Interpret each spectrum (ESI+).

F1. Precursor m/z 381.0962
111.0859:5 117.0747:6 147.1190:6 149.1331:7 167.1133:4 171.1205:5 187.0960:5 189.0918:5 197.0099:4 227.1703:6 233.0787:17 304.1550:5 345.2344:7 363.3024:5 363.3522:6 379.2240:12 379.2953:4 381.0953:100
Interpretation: Tentative composition C19H18NaO7+. A better scan would help confirm this. RT 4.4 min.

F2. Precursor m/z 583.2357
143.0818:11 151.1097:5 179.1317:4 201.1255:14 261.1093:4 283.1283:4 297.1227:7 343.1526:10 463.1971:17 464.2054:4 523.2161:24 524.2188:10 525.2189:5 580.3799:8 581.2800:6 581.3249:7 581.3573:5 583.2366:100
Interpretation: Tentative composition C26H40NaO13+. RT 4.4 min.

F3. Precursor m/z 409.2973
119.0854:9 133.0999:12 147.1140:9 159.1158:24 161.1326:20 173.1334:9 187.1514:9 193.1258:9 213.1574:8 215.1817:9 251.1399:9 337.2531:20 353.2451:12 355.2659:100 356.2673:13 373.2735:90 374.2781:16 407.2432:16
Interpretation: Neutral losses: 3 H2O to 355.2659. Small ions: 161.1326 C12H17+, 119.0854 C9H11+. RT 4.4 min.

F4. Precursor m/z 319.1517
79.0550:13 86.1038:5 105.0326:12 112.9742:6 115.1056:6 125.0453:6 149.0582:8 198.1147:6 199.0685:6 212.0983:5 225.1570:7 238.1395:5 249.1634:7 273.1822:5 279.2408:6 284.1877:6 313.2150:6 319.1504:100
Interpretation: Tentative composition C16H24NaO5+. A better scan would help confirm this. RT 4.4 min.

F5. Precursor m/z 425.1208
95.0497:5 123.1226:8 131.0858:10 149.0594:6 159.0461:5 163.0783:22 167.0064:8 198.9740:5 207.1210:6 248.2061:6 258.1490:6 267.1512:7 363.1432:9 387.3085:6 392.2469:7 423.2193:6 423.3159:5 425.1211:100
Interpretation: Tentative composition C21H22NaO8+. A better scan would help confirm this. RT 4.4 min.

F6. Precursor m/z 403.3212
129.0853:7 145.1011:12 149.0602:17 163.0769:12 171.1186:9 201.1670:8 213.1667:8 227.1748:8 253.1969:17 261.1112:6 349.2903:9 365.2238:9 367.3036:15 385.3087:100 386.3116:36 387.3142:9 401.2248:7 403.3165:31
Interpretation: Composition C26H43O3+; not identified further. RT 4.4 min.

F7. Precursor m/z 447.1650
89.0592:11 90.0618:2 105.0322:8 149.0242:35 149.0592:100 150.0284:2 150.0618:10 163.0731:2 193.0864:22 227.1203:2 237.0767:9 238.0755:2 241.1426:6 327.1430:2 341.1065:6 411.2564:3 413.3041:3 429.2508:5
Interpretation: Tentative composition C23H27O9+. Estimated probability 0.90. RT 4.4 min.
Structure candidates for C23H26O9 [M+H]+, most likely first: O=C(OCCOCCOCCOCCOC(=O)c1ccccc1C(=O)O)c1ccccc1 (in silico), p=0.13; O=C(OCCOCCOC(=O)c1ccccc1C(=O)OCCOCCO)c1ccccc1 (in silico), p=0.06; other, p=0.81
Fragment ions: 89.0592 C4H9O2+; 149.0242 C8H5O3+; 149.0592 C9H9O2+; 193.0864 C11H13O3+; 237.0767 C12H13O5+

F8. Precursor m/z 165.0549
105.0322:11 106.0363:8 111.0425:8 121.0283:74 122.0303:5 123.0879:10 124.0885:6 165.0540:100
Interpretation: Composition C9H9O3+; not identified further. A better scan would help confirm this. Estimated probability 0.98. RT 4.5 min.
Fragment ions: 121.0283 C7H5O2+ (C2H4O lost); 165.0540 C9H9O3+ precursor

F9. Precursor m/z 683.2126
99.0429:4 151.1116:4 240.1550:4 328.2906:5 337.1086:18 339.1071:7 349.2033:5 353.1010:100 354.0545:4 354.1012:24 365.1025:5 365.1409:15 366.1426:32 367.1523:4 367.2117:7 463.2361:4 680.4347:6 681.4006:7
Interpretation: Tentative composition C36H36NaO12+. A better scan would help confirm this. Estimated probability 0.76. RT 4.5 min.
Fragment ions: 151.1116 C10H15O+; 337.1086 C20H17O5+; 339.1071 C16H19O8+; 354.1012 C25H15NaO+•; 365.1025 C21H17O6+

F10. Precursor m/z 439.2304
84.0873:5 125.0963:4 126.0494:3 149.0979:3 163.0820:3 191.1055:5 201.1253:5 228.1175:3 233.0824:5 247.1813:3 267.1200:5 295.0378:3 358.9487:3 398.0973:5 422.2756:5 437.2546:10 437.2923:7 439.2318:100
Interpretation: Small ions: 125.0963 C8H13O+. RT 4.5 min.

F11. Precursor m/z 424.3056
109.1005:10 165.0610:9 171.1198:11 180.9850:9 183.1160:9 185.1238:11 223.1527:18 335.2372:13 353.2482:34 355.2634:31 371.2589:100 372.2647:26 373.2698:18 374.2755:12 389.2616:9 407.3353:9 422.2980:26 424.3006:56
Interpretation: Formula candidates: C24H42NO5+ (score 0.13, explains 31%). RT 4.5 min.

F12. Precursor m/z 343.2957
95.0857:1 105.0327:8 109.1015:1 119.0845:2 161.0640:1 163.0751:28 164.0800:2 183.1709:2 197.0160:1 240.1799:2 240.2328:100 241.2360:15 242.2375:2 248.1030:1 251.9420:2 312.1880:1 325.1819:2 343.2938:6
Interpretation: Tentative composition C19H39N2O3+. A better scan would help confirm this. Estimated probability 0.87. RT 4.5 min.
Fragment ions: 105.0327 C7H5O+; 163.0751 C10H11O2+; 240.2328 C15H30NO+; 343.2938 C19H39N2O3+ precursor

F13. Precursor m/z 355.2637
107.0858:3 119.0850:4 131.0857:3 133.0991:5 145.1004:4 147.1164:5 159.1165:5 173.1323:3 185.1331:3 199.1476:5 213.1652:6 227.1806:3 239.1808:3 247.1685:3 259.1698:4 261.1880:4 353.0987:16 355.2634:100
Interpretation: Likely formula C24H38O4 ([M+H-2H2O]+, ion C24H35O2+). Estimated probability 0.86. RT 4.5 min.
Structure candidates for C24H38O4 [M+H-2H2O]+, most likely first: Apocholic acid, CC(CCC(=O)O)C1CCC2=C3CCC4CC(O)CCC4(C)C3CC(O)C21C, p=0.30; CC(CCC(=O)O)C1CCC2C3C(O)CC4CCC=CC4(C)C3CC(O)C12C, p=0.27; other, p=0.43
Fragment ions: 107.0858 C8H11+; 119.0850 C9H11+; 131.0857 C10H11+; 145.1004 C11H13+; 147.1164 C11H15+; 159.1165 C12H15+; 173.1323 C13H17+; 185.1331 C14H17+; 199.1476 C15H19+; 227.1806 C17H23+; 247.1685 C16H23O2+; 259.1698 C17H23O2+ (C7H12 lost); 355.2634 C24H35O2+ precursor

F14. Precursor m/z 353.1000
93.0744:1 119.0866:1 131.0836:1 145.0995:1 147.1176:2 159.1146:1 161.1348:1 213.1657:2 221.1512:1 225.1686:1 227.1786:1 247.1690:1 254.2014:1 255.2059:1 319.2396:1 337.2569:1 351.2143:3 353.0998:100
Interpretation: Tentative composition C18H18NaO6+. A better scan would help confirm this. RT 4.5 min.

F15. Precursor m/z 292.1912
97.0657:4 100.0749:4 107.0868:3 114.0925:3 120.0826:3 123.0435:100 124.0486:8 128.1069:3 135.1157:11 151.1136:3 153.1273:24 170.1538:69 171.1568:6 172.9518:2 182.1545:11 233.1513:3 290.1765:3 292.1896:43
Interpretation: Tentatively N-[(3,4-dihydroxyphenyl)methyl]-8-methylnon-6-enamide, CC(C)C=CCCCCC(=O)NCc1ccc(O)c(O)c1 (C17H25NO3, [M+H]+). Estimated probability 0.59. RT 4.6 min.
Structure candidates for C17H25NO3 [M+H]+, most likely first: N-[(3,4-dihydroxyphenyl)methyl]-8-methylnon-6-enamide, CC(C)C=CCCCCC(=O)NCc1ccc(O)c(O)c1, p=0.59; other, p=0.41
Fragment ions: 100.0749 C5H10NO+; 123.0435 C7H7O2+; 153.1273 C10H17O+; 170.1538 C10H20NO+; 182.1545 C11H20NO+; 292.1896 C17H26NO3+ precursor

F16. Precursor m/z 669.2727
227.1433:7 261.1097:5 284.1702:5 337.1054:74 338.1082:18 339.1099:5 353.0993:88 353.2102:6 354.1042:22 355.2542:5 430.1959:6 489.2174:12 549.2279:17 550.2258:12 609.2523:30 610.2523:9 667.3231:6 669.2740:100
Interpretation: Tentative composition C30H46NaO15+. A better scan would help confirm this. Estimated probability 0.81. RT 4.6 min.
Fragment ions: 227.1433 C16H19O+; 261.1097 C13H18NaO4+; 489.2174 C19H37O14+; 550.2258 C24H38O14+•; 609.2523 C28H42NaO13+ (C2H4O2 lost); 669.2740 C30H46NaO15+ precursor

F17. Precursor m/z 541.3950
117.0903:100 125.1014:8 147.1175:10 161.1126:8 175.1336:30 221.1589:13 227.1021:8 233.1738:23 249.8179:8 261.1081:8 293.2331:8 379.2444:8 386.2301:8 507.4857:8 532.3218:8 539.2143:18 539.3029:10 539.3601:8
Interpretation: [M+H]+ of C27H56O10, probably PPG (9), CC(O)COC(C)COC(C)COC(C)COC(C)COC(C)COC(C)COC(C)COC(C)CO. Likely class: Organooxygen compounds. Estimated probability 0.85. RT 4.6 min.
Structure candidates for C27H56O10 [M+H]+, most likely first: PPG (9), CC(O)COC(C)COC(C)COC(C)COC(C)COC(C)COC(C)COC(C)COC(C)CO, p=0.85; other, p=0.15
Fragment ions: 117.0903 C6H13O2+; 147.1175 C11H15+; 175.1336 C9H19O3+; 293.2331 C15H33O5+

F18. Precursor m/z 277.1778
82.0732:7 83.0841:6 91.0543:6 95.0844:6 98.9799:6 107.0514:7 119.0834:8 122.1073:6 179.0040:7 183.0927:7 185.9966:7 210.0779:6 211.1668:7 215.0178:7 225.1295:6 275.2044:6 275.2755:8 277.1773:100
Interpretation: Tentative composition C15H26NaO3+. A better scan would help confirm this. RT 4.6 min.

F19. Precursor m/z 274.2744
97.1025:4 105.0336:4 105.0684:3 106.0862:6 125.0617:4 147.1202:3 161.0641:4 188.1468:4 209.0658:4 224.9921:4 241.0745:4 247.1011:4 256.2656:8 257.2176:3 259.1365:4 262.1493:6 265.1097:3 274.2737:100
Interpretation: Tentative composition C16H36NO2+. RT 4.6 min.

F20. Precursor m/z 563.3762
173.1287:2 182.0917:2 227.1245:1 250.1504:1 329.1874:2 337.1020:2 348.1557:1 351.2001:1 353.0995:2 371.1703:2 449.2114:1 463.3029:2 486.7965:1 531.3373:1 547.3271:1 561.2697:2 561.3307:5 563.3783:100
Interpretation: Composition C27H56NaO10+; not identified further. Another ion of the same compound would help confirm this. RT 4.6 min.

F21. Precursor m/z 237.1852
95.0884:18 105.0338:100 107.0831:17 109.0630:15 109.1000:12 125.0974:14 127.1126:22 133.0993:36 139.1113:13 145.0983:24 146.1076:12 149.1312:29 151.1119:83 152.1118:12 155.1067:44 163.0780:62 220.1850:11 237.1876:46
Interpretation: Composition C15H25O2+; not identified further. RT 4.6 min.

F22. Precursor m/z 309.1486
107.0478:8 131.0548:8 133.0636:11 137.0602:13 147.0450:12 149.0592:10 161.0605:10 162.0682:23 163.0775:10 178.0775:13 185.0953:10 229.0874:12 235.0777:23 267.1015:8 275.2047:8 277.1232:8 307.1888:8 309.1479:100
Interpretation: Composition C20H21O3+; not identified further. RT 4.7 min.

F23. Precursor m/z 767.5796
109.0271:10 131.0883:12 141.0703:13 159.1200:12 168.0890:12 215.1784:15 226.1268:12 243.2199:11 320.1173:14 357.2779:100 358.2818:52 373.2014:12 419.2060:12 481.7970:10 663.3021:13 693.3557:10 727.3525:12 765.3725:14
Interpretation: Tentative composition C48H79O7+. A better scan would help confirm this. RT 4.7 min.

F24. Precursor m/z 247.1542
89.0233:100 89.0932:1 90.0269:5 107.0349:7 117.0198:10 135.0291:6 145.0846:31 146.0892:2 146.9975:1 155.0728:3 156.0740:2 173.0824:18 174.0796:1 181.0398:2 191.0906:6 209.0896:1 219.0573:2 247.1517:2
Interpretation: Likely formula C12H22O5 ([M+H]+, ion C12H23O5+). A better scan would help confirm this. Estimated probability 0.93. RT 4.7 min.
Structure candidates for C12H22O5 [M+H]+, most likely first: dibutyl (s)-malate, CCCCOC(=O)CC(O)C(=O)OCCCC, p=0.17; butyl 2-(2-butoxy-2-oxoethoxy)acetate, CCCCOC(=O)COCC(=O)OCCCC, p=0.05; other, p=0.78
Fragment ions: 89.0233 C3H5O3+; 107.0349 C3H7O4+; 135.0291 C4H7O5+; 191.0906 C8H15O5+ (C4H8 lost); 247.1517 C12H23O5+ precursor

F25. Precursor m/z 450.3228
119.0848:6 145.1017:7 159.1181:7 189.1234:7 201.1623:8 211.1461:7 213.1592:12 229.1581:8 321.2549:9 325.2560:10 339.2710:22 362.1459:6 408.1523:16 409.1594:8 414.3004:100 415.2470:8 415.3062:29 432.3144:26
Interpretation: Tentatively glycodeoxycholic acid, CC(CCC(=O)NCC(=O)O)C1CCC2C3CCC4CC(O)CCC4(C)C3CC(O)C12C (C26H43NO5, [M+H]+). RT 4.7 min.

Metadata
Sample origin: Homo sapiens
MS platform: maXis
Material: feces
Data set: Danone fermentation study
Keywords: fecal, fermentation, fermented foods
Repository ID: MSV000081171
